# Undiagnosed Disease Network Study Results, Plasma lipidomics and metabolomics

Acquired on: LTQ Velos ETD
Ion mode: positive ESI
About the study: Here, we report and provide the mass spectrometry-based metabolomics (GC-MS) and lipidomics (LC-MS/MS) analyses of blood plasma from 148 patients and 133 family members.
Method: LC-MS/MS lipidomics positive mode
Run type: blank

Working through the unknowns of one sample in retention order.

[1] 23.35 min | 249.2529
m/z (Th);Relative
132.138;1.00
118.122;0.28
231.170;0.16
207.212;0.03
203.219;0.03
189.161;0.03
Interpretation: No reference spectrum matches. No formula scored well. Small ions: 132.138 C7H18NO+, 118.122 C6H16NO+.

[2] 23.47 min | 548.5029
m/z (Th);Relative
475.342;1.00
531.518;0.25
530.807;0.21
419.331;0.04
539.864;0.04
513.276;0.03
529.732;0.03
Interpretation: The ion is C35H66NO3+. A better scan would help confirm this. Much of the strong signal is not assigned to this ion.

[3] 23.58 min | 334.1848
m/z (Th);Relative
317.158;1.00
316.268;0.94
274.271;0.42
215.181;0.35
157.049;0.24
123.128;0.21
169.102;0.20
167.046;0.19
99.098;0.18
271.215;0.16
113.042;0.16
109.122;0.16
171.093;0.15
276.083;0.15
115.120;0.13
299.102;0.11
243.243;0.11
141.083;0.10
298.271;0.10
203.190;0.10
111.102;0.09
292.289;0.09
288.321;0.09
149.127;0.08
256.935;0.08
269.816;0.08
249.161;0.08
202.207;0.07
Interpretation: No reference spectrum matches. No formula scored well. Precursor loses NH3 to 317.158.

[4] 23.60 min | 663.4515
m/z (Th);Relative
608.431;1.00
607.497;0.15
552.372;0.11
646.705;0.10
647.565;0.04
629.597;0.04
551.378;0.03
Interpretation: The ion is C42H64O4P+. A better scan would help confirm this.

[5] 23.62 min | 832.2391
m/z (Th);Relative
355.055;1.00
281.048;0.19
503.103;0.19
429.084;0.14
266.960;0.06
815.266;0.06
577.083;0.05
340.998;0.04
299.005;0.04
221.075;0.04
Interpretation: Reads as siloxane background ion. A better scan would help confirm this.

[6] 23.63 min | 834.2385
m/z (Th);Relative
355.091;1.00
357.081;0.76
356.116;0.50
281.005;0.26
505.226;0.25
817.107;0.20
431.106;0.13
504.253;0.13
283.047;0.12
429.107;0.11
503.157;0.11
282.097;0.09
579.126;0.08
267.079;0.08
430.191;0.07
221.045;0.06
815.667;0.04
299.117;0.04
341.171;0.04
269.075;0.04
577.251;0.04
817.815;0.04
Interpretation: Reads as siloxane background ion. A better scan would help confirm this.

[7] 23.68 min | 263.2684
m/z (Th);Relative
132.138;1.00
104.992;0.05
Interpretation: Tentative composition C14H35N2O2+.
Peak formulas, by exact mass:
  132.138: C7H18NO+ (loss of C7H17NO)

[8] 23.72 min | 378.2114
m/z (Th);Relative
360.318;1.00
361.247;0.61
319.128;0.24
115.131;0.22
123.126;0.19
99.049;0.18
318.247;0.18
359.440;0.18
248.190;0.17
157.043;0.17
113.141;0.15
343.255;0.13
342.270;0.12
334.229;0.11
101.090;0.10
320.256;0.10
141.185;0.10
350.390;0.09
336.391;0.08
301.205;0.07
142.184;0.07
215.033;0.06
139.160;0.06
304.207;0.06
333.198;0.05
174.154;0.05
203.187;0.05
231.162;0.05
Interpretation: Tentative composition C17H32NO8+. A better scan would help confirm this.

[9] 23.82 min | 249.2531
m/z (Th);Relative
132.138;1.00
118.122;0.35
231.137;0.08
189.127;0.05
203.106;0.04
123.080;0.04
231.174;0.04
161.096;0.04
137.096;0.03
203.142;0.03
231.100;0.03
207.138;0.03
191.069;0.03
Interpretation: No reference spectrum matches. No formula scored well. Small ions: 132.138 C7H18NO+, 118.122 C6H16NO+.

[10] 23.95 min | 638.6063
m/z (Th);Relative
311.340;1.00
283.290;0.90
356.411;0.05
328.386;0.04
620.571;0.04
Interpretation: Tentative composition C40H80NO4+. Much of the strong signal is not assigned to this ion.

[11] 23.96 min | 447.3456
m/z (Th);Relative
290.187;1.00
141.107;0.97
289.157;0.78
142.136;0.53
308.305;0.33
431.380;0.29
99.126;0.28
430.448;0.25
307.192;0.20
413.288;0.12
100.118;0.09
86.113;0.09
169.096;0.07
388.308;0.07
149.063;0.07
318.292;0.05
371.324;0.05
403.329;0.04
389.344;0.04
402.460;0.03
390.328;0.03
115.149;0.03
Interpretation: Tentative composition C28H47O4+.

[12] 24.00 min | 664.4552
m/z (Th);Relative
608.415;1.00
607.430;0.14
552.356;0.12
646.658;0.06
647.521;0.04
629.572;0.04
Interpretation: Tentative composition C42H64O4P+. The selected precursor is its M+1 isotope peak.

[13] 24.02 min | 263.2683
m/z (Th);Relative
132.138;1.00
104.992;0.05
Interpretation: Tentative composition C14H35N2O2+.
Peak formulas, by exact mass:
  132.138: C7H18NO+ (loss of C7H17NO)

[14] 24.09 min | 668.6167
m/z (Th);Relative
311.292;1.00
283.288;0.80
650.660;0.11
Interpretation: Tentative composition C41H82NO5+. A better scan would help confirm this.

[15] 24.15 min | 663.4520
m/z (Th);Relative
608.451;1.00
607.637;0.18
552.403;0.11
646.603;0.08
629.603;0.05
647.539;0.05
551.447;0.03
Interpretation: The ion is C42H64O4P+. A better scan would help confirm this. Much of the strong signal is not assigned to this ion.

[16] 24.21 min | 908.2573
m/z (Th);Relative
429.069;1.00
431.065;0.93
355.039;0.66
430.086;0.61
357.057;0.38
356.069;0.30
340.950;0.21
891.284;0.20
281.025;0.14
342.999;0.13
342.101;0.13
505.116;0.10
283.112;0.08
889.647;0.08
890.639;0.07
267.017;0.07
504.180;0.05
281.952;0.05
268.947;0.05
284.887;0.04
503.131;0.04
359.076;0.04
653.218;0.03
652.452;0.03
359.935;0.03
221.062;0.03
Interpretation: Reads as siloxane background ion. A better scan would help confirm this.

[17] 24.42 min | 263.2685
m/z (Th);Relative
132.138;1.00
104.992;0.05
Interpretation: Tentative composition C14H35N2O2+.
Peak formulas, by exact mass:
  132.138: C7H18NO+ (loss of C7H17NO)

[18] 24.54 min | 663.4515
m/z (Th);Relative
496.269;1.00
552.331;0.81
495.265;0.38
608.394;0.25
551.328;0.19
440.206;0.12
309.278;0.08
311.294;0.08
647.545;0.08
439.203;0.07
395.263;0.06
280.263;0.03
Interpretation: [M+H]+ of C42H63O4P, probably Tris(2,4-di-tert-butylphenyl)phosphate, CC(C)(C)c1ccc(OP(=O)(Oc2ccc(C(C)(C)C)cc2C(C)(C)C)Oc2ccc(C(C)(C)C)cc2C(C)(C)C)c(C(C)(C)C)c1.

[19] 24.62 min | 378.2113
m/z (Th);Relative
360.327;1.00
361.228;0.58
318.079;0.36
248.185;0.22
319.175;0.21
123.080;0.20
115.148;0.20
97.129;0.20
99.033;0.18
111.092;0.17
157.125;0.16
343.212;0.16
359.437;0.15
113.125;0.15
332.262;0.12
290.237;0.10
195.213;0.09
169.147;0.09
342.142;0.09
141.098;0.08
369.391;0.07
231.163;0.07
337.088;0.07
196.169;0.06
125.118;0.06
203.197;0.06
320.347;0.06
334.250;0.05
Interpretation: Tentative composition C17H32NO8+. A better scan would help confirm this.
